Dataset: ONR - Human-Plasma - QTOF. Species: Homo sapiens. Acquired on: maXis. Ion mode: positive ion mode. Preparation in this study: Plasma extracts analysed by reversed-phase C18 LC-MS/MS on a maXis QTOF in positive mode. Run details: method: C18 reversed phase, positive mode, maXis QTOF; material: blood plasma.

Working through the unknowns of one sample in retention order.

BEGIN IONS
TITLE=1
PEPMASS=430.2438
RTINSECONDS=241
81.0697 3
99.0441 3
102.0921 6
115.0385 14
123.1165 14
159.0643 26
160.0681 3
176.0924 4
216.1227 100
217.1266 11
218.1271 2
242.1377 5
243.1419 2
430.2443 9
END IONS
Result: Likely COC(=O)CCC(=O)OCCN1C(C)(C)CC(OC(=O)CCC(=O)OC)CC1(C)C (C21H35NO8, [M+H]+).
Possible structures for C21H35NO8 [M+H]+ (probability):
COC(=O)CCC(=O)OCCN1C(C)(C)CC(OC(=O)CCC(=O)OC)CC1(C)C 0.78
other 0.22
Peak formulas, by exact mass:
102.0921 C5H12NO+
115.0385 C5H7O3+ from *C(=O)CCC(=O)OC
123.1165 C9H15+
159.0643 C7H11O4+ from *CCOC(=O)CCC(=O)OC
216.1227 C10H18NO4+
242.1377 C12H20NO4+
430.2443 precursor

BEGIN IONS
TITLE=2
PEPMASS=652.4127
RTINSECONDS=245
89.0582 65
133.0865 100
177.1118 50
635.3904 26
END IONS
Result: [M+NH4]+ of C28H58O15; best candidate, uncertain: HO-PEG14-OH, OCCOCCOCCOCCOCCOCCOCCOCCOCCOCCOCCOCCOCCOCCO.
Possible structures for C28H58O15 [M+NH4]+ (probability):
HO-PEG14-OH, OCCOCCOCCOCCOCCOCCOCCOCCOCCOCCOCCOCCOCCOCCO 0.62
other 0.38
Peak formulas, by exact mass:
133.0865 C6H13O3+
177.1118 C8H17O4+

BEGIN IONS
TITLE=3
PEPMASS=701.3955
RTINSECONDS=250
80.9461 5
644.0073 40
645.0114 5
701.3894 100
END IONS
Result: Tentative composition C30H62NaO16+. Another ion of the same compound would help confirm this.

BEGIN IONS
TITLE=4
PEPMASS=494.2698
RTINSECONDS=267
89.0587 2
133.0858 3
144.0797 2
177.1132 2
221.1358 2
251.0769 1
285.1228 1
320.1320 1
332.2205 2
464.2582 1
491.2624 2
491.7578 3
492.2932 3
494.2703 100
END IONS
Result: Mass differences fit CH2O to 464.2582. Small ions: 144.0797 C10H10N+, 133.0858 C6H13O3+, 89.0587 C4H9O2+. No formula scored well. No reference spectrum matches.

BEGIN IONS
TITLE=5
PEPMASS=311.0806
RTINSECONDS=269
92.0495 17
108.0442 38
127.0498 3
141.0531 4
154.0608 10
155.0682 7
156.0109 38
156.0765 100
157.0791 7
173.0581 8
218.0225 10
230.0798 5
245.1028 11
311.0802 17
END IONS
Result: Likely Sulfadimethoxine, COc1cc(NS(=O)(=O)c2ccc(N)cc2)nc(OC)n1 (C12H14N4O4S, [M+H]+).
Possible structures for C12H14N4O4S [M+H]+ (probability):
Sulfadimethoxine, COc1cc(NS(=O)(=O)c2ccc(N)cc2)nc(OC)n1 0.79
sulphamoprine, COc1cc(OC)nc(NS(=O)(=O)c2ccc(N)cc2)n1 0.09
Sulfadoxine, COc1ncnc(NS(=O)(=O)c2ccc(N)cc2)c1OC 0.05
other 0.07
Peak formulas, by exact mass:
92.0495 C6H6N+ from *c1ccc(N)cc1
108.0442 C6H6NO+
154.0608 C6H8N3O2+ from *Nc1cc(OC)nc(OC)n1
156.0109 C6H6NO2S+ from *S(=O)(=O)c1ccc(N)cc1
156.0765 C6H10N3O2+ from *Nc1cc(OC)nc(OC)n1
218.0225 C6H8N3O4S+ from *S(=O)(=O)Nc1cc(OC)nc(OC)n1
245.1028 C12H13N4O2+ loss of H2O2S
311.0802 precursor

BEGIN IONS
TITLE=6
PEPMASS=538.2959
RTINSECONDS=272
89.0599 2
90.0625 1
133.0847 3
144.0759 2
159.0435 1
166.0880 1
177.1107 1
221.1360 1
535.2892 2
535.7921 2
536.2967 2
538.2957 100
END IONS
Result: Small ions: 144.0759 C5H10N3O2+, 89.0599 C4H9O2+. No formula scored well. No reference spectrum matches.

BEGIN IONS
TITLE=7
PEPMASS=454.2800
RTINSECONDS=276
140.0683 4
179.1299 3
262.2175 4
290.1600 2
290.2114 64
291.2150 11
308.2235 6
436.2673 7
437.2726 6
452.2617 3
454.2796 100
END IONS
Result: C24H40NO7+; most likely C24H39NO7 as [M+H]+. No structure assigned.
Peak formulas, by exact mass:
262.2175 C17H28NO+
290.2114 C18H28NO2+
436.2673 C24H38NO6+ loss of H2O
454.2796 precursor

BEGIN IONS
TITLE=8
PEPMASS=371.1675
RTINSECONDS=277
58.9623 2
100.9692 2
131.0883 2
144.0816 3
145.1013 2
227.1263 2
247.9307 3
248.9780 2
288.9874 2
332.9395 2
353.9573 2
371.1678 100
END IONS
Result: Tentative composition C16H28NaO8+. This scan alone may not settle the call.

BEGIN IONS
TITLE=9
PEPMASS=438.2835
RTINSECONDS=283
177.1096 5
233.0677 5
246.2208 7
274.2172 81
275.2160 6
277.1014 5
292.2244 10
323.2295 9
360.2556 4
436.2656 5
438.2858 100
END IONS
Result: Tentative composition C24H40NO6+.
Peak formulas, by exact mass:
246.2208 C17H28N+
274.2172 C18H28NO+
438.2858 precursor

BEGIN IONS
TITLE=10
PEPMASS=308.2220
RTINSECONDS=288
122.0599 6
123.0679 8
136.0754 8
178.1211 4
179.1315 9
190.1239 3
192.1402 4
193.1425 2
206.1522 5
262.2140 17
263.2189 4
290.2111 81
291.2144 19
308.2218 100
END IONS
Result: C18H30NO3+; most likely C18H29NO3 as [M+H]+. No structure assigned. This scan alone may not settle the call.
Possible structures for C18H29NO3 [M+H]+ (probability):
1-hydroxy-12-(5-hydroxy-6-methylpyridin-2-yl)dodecan-6-one, Cc1nc(CCCCCCC(=O)CCCCCO)ccc1O 0.05
12-(4-hydroxyanilino)dodecanoic acid, O=C(O)CCCCCCCCCCCNc1ccc(O)cc1 0.03
O=C(O)CC1(CN2CC3(CCCCC3)CC2=O)CCCCC1 0.03
other 0.89
Peak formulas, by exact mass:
122.0599 C7H8NO+
123.0679 C7H9NO+•
136.0754 C8H10NO+
290.2111 C18H28NO2+ loss of H2O
308.2218 precursor

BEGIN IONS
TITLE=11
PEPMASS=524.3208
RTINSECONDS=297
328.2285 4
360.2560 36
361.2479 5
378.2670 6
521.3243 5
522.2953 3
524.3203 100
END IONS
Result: Ion formula C28H46NO8+; adduct and structure open. This scan alone may not settle the call.

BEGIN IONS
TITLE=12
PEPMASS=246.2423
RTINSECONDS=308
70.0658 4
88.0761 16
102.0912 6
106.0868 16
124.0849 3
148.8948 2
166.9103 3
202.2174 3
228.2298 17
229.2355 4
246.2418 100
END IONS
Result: Ion formula C14H32NO2+; adduct and structure open. This scan alone may not settle the call.

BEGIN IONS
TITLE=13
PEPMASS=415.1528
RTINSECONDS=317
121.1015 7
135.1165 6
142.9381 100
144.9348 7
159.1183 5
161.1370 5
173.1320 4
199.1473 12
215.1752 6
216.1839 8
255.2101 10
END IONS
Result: Small ions: 135.1165 C10H15+, 121.1015 C9H13+. No formula scored well. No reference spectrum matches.

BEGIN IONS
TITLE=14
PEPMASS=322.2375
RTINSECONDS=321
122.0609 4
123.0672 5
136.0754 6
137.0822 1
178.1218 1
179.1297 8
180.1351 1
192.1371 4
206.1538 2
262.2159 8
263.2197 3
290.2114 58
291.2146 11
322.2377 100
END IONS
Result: Tentatively methyl 12-(5-hydroxy-6-methyl-2-pyridinyl)dodecanoate, COC(=O)CCCCCCCCCCCc1ccc(O)c(C)n1 or a related isomer (C19H31NO3, [M+H]+).
Possible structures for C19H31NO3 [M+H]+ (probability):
methyl 12-(5-hydroxy-6-methyl-2-pyridinyl)dodecanoate, COC(=O)CCCCCCCCCCCc1ccc(O)c(C)n1 0.27
other 0.73
Peak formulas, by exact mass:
136.0754 C8H10NO+
179.1297 C11H17NO+•
192.1371 C12H18NO+
262.2159 C17H28NO+ loss of C2H4O2
290.2114 C18H28NO2+ loss of CH4O
322.2377 precursor

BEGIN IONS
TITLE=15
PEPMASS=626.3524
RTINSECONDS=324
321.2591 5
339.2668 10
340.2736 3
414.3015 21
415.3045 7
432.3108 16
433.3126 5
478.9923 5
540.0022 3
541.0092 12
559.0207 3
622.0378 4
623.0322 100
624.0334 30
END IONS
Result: C32H52NO11+; most likely C32H51NO11 as [M+H]+. No structure assigned. Much of the strong signal is not assigned to this ion.

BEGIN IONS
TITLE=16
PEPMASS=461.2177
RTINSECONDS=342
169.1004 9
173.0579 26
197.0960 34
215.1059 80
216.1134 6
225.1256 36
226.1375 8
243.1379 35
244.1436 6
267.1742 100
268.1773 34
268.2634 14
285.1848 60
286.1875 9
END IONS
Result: C25H33O8+; most likely C25H32O8 as [M+H]+. No structure assigned.
Peak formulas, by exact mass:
169.1004 C13H13+
197.0960 C14H13O+
215.1059 C14H15O2+
225.1256 C16H17O+
243.1379 C16H19O2+
267.1742 C19H23O+
285.1848 C19H25O2+

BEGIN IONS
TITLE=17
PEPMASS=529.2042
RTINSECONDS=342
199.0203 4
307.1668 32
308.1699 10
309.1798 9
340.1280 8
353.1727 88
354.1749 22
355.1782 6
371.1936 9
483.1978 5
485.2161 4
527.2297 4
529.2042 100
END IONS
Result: Tentative composition C26H34NaO10+. Another ion of the same compound would help confirm this.
Peak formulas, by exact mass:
483.1978 C25H32NaO8+ loss of CH2O2
485.2161 C25H34NaO8+ loss of CO2
529.2042 precursor

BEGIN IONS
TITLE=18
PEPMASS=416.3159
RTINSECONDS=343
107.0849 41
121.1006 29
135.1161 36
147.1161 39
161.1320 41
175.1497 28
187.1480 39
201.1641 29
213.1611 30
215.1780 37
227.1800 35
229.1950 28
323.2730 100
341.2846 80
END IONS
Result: Likely Glycolithocholic acid, CC(CCC(=O)NCC(=O)O)C1CCC2C3CCC4CC(O)CCC4(C)C3CCC12C or a close isomer (C26H43NO4, [M+H-H2O]+).
Possible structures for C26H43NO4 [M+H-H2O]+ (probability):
Glycolithocholic acid, CC(CCC(=O)NCC(=O)O)C1CCC2C3CCC4CC(O)CCC4(C)C3CCC12C 0.18
other 0.82
Peak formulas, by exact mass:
107.0849 C8H11+
121.1006 C9H13+
135.1161 C10H15+
147.1161 C11H15+
161.1320 C12H17+
187.1480 C14H19+
201.1641 C15H21+
215.1780 C16H23+
227.1800 C17H23+
229.1950 C17H25+
323.2730 C24H35+ loss of C2H7NO3
341.2846 C24H37O+ loss of C2H5NO2

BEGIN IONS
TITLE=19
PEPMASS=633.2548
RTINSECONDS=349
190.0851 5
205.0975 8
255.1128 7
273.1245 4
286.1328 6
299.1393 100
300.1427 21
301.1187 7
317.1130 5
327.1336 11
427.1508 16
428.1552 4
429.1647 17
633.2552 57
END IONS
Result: Tentative composition C33H37N4O9+.
Peak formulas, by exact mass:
190.0851 C11H12NO2+
205.0975 C11H13N2O2+
255.1128 C15H15N2O2+
286.1328 C19H16N3+
299.1393 C17H19N2O3+
301.1187 C16H17N2O4+
317.1130 C16H17N2O5+
327.1336 C18H19N2O4+
429.1647 C22H25N2O7+
633.2552 precursor

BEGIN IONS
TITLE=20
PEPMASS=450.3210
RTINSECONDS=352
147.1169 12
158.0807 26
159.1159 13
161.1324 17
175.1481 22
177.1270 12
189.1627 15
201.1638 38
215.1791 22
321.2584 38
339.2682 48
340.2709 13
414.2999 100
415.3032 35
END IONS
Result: Likely Glycoursodeoxycholic acid, CC(CCC(=O)NCC(=O)O)C1CCC2C3C(O)CC4CC(O)CCC4(C)C3CCC12C (C26H43NO5, [M+H]+).
Possible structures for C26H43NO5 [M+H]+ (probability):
Glycoursodeoxycholic acid, CC(CCC(=O)NCC(=O)O)C1CCC2C3C(O)CC4CC(O)CCC4(C)C3CCC12C 0.83
glycodeoxycholic acid, CC(CCC(=O)NCC(=O)O)C1CCC2C3CCC4CC(O)CCC4(C)C3CC(O)C12C 0.03
other 0.14
Peak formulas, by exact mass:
147.1169 C11H15+
158.0807 C7H12NO3+ from *C(C)CCC(=O)NCC(=O)O
159.1159 C12H15+
161.1324 C12H17+
175.1481 C13H19+
177.1270 C12H17O+
189.1627 C14H21+
201.1638 C15H21+
215.1791 C16H23+
321.2584 C24H33+
339.2682 C24H35O+
414.2999 C26H40NO3+ loss of 2 H2O

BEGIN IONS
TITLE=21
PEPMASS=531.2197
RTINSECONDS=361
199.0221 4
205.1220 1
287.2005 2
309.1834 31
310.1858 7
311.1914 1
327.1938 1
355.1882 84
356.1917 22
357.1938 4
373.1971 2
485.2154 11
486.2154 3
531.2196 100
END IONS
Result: C26H36NaO10+; most likely C26H36O10 as [M+Na]+. No structure assigned.
Peak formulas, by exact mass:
355.1882 C20H28NaO4+
485.2154 C25H34NaO8+ loss of CH2O2
531.2196 precursor

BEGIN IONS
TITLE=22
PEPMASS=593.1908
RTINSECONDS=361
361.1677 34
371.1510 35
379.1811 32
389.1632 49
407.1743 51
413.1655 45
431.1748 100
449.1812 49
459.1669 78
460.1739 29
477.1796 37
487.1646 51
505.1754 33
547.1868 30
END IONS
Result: Mass differences fit CH2O2 to 547.1868. Tentative formulas, best first: C34H29N2O8+ (score 0.20, explains 97%). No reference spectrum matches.

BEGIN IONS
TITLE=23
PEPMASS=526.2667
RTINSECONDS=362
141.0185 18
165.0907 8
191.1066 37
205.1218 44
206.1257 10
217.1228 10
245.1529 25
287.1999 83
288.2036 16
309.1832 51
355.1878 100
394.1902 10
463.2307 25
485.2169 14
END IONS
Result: C26H40NO10+; most likely C26H36O10 as [M+NH4]+. No structure assigned.
Peak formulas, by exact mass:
141.0185 C6H5O4+
165.0907 C10H13O2+
191.1066 C12H15O2+
205.1218 C13H17O2+
217.1228 C14H17O2+
245.1529 C16H21O2+
287.1999 C19H27O2+
463.2307 C25H35O8+ loss of CH5NO2

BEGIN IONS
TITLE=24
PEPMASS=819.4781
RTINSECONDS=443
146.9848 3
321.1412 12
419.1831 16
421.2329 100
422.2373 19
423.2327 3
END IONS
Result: Tentative composition C36H78NaO14P2+.

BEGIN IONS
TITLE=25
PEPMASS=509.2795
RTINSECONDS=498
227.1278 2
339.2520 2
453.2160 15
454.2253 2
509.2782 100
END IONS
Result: C29H43NaO4P+; most likely C29H43O4P as [M+Na]+. No structure assigned. Another ion of the same compound would help confirm this.
Peak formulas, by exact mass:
453.2160 C25H35NaO4P+ loss of C4H8
454.2253 C25H36NaO4P+•
509.2782 precursor

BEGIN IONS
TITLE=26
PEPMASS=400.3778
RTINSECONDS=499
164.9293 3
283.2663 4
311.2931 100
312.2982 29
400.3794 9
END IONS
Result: Tentative composition C24H50NO3+.
Possible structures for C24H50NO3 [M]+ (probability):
2-hydroxyethyl-dimethyl-(2-octadecanoyloxyethyl)azanium, CCCCCCCCCCCCCCCCCC(=O)OCC[N+](C)(C)CCO 0.45
other 0.55
Peak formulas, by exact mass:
311.2931 C20H39O2+ loss of C4H11NO
400.3794 precursor

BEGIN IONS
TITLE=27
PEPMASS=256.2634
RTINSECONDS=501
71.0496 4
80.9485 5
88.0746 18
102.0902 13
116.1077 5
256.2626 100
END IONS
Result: Tentatively Palmitamide, CCCCCCCCCCCCCCCC(N)=O or a related isomer (C16H33NO, [M+H]+).
Possible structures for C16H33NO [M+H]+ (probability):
Palmitamide, CCCCCCCCCCCCCCCC(N)=O 0.26
N-ethyltetradecanamide, CCCCCCCCCCCCCC(=O)NCC 0.04
other 0.70
Peak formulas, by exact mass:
71.0496 C4H7O+
88.0746 C4H10NO+
102.0902 C5H12NO+
116.1077 C6H14NO+
256.2626 precursor

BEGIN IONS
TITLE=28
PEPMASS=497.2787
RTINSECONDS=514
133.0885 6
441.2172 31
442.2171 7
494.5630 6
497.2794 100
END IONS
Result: Tentative composition C32H37N2O3+. This scan alone may not settle the call.
Peak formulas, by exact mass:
441.2172 C28H29N2O3+ loss of C4H8
497.2794 precursor

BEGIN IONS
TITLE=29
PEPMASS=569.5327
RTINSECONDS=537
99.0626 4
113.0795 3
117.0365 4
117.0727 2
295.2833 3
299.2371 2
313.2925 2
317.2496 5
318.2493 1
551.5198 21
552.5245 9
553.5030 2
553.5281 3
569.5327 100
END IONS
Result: Mass differences fit H2O to 551.5198. No formula scored well. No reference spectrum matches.
